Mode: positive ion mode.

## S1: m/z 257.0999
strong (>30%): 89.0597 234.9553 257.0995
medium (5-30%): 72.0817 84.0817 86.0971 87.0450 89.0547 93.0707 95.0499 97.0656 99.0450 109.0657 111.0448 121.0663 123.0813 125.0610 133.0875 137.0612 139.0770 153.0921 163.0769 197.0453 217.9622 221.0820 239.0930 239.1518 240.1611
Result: Low-mass fragments fit 99.0450 C5H7O2+, 93.0707 C7H9+, 89.0597 C4H9O2+, 87.0450 C4H7O2+, 86.0971 C5H12N+, 84.0817 C5H10N+, 72.0817 C4H10N+. Observed at 0.8 min.

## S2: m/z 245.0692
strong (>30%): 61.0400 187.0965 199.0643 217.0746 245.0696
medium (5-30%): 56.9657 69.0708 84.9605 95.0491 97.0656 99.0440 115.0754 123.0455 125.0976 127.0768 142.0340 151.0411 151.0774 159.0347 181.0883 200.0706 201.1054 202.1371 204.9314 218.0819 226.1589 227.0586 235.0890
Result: Losses from the precursor: H2O to 227.0586, CO to 217.0746, CH2O2 to 199.0643. Tentative formulas, best first: C8H13N4O3S+, score 0.78. Top candidate: [M+H]+ of C8H12N4O3S. If C8H13N4O3S+: peaks explained: 227.0586 C8H11N4O2S+, 217.0746 C7H13N4O2S+, 199.0643 C7H11N4OS+, 115.0754 C6H11O2+, 99.0440 C5H7O2+, 97.0656 C6H9O+, 95.0491 C6H7O+, 69.0708 C5H9+. Observed at 0.8 min.

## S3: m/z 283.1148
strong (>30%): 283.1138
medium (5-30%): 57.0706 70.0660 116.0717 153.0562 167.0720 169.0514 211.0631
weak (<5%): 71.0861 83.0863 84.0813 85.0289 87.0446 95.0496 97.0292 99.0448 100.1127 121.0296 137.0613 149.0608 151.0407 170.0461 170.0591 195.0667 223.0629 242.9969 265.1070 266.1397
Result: Low-mass fragments fit 116.0717 C5H10NO2+, 100.1127 C6H14N+, 87.0446 C4H7O2+, 85.0289 C4H5O2+, 84.0813 C5H10N+, 83.0863 C6H11+, 71.0861 C5H11+, 70.0660 C4H8N+, 57.0706 C4H9+. Observed at 0.7 min.

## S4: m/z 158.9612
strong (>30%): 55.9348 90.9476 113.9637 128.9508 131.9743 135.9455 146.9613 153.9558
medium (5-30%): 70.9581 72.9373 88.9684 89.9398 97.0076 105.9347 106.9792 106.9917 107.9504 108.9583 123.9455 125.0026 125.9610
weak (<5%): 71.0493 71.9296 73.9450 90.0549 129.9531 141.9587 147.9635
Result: Likely inorganic or metal-containing ion. Observed at 0.8 min.

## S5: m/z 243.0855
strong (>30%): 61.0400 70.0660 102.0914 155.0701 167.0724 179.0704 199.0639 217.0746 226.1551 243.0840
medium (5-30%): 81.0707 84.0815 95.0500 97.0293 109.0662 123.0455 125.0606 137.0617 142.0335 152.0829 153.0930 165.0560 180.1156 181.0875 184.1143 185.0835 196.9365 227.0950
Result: Losses from the precursor: CH2O2 + H2O to 179.0704, C6H10O4 to 97.0293. Low-mass fragments fit 109.0662 C7H9O+, 84.0815 C5H10N+, 81.0707 C6H9+, 70.0660 C4H8N+. Observed at 0.8 min.

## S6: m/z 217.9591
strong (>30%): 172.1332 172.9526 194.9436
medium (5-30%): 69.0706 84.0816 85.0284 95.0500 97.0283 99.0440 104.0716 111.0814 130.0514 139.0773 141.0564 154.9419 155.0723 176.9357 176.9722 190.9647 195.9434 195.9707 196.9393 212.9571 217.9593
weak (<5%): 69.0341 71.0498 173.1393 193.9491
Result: Reads as iron adduct ion (FeC8H6N2S+). Observed at 0.7 min.

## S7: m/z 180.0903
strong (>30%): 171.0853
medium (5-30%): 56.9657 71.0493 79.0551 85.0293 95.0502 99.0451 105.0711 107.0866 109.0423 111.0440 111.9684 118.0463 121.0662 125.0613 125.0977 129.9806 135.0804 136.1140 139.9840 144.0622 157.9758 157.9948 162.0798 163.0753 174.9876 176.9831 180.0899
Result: Losses from the precursor: H2O to 162.0798. Low-mass fragments fit 107.0866 C8H11+. Observed at 0.8 min.

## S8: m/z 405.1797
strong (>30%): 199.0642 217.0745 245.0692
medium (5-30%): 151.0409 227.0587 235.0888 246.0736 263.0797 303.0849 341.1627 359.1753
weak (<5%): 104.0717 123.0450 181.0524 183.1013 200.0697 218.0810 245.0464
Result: Tentative formulas, best first: C16H29N4O6S+, score 0.08. Observed at 0.8 min.

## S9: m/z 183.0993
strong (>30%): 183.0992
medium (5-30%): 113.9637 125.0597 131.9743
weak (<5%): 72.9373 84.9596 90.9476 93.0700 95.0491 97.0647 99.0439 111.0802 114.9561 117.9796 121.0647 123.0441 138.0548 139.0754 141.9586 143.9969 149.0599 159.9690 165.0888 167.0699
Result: Likely inorganic or metal-containing ion. Observed at 0.8 min.

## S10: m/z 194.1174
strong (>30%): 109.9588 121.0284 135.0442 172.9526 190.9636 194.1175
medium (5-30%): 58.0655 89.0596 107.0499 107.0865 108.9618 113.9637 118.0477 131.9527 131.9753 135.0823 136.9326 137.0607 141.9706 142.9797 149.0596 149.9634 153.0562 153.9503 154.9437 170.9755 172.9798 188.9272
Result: Tentative composition C11H16NO2+. Some main peaks are unassigned, so the spectrum may be mixed. Observed at 0.8 min.

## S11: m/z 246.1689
strong (>30%): 61.0400 187.0965 [C9H15O4+ loss of C3H9N]
medium (5-30%): 69.0707 [C5H9+] 86.0971 [C5H12N+] 95.0501 [C6H7O+] 99.0440 [C5H7O2+] 115.0754 [C6H11O2+] 123.0452 [C7H7O2+] 125.0607 [C7H9O2+] 127.0768 [C7H11O2+] 151.0772 169.0881 188.1025 193.0889 195.1052 201.1051 201.1258 204.9307 211.1000
weak (<5%): 70.0656 97.0654 109.0654 111.0450 151.0405 153.0560 158.0616 165.0921 224.9615
Result: Tentative composition C12H24NO4+. Observed at 0.7 min.

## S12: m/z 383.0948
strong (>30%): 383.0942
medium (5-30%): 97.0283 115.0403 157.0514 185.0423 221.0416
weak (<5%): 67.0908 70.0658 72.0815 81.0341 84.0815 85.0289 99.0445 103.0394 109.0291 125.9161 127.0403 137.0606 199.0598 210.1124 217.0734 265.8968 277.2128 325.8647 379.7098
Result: Losses from the precursor: C6H10O5 to 221.0416. Low-mass fragments fit 85.0289 C4H5O2+, 84.0815 C5H10N+, 70.0658 C4H8N+. Tentative formulas, best first: C11H20N4O9P+, score 0.09. Observed at 0.7 min.

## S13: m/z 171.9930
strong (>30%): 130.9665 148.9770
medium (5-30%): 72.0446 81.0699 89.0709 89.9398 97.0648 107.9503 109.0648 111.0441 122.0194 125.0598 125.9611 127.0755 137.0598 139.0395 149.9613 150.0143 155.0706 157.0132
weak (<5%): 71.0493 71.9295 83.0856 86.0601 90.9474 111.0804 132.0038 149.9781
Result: Likely inorganic or metal-containing ion. Observed at 0.7 min.

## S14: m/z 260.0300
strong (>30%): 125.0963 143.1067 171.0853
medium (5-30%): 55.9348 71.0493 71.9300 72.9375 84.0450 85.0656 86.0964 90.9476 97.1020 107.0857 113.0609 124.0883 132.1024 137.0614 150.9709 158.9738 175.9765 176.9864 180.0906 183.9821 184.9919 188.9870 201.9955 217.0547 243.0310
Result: Low-mass fragments fit 107.0857 C8H11+, 84.0450 C4H6NO+. Observed at 0.8 min.

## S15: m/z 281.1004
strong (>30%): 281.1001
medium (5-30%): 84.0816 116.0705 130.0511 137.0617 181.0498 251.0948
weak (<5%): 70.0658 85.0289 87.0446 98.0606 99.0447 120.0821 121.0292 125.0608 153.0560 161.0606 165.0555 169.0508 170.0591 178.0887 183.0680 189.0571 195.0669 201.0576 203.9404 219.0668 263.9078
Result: Low-mass fragments fit 125.0608 C7H9O2+, 116.0705 C5H10NO2+, 87.0446 C4H7O2+, 85.0289 C4H5O2+, 84.0816 C5H10N+, 70.0658 C4H8N+. Observed at 0.8 min.

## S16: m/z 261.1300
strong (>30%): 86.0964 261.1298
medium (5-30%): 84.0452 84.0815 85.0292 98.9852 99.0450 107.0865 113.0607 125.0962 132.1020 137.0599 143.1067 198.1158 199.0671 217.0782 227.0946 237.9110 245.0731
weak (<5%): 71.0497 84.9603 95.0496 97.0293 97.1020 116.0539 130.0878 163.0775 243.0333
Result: Low-mass fragments fit 113.0607 C6H9O2+, 107.0865 C8H11+, 99.0450 C5H7O2+, 97.1020 C7H13+, 86.0964 C5H12N+, 85.0292 C4H5O2+, 84.0452 C4H6NO+. Observed at 0.8 min.

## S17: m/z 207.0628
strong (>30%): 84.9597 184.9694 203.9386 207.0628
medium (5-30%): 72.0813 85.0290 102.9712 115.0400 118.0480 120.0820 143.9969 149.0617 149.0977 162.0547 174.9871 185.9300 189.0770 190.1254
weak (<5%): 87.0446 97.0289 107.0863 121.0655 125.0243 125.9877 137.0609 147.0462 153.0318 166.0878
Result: Low-mass fragments fit 85.0290 C4H5O2+, 72.0813 C4H10N+. Observed at 0.8 min.

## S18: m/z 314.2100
strong (>30%): 110.0712 [C5H8N3+] 216.1232 [C10H18NO4+ loss of C5H10N2] 314.2065 [C15H28N3O4+ (precursor)]
medium (5-30%): 70.0657 [C4H8N+] 84.0815 [C5H10N+] 85.0288 [C4H5O2+] 95.0612 [C5H7N2+] 99.0448 [C5H7O2+] 149.0616 156.0788 159.0670 176.0933 268.1019 268.2014 [C14H26N3O2+ loss of CH2O2] 269.2083 297.0416
weak (<5%): 71.0500 [C4H7O+] 81.0706 [C6H9+] 107.0860 [C8H11+] 109.0469 112.0879 123.0449 [C7H7O2+] 125.0970 143.1081 151.0398 [C8H7O3+] 172.9543 209.0302 274.9240
Result: Tentative composition C15H28N3O4+. Observed at 0.8 min.

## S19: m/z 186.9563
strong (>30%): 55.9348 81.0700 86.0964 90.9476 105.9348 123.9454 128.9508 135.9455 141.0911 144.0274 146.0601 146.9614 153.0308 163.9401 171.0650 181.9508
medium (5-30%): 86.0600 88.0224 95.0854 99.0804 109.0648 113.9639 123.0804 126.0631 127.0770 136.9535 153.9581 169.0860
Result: Reads as iron adduct ion (FeC4H5NO4+). Observed at 0.8 min.

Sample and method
Organism: Homo sapiens
Acquired on: Q Exactive
Preparation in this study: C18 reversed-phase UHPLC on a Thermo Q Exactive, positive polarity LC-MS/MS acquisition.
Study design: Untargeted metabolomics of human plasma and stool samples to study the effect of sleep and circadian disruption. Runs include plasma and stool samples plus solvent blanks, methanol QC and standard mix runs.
Material: feces
Method: C18 RP-UHPLC, positive mode, Q Exactive
Title: ONR HumanStudy
Keywords: Sleep
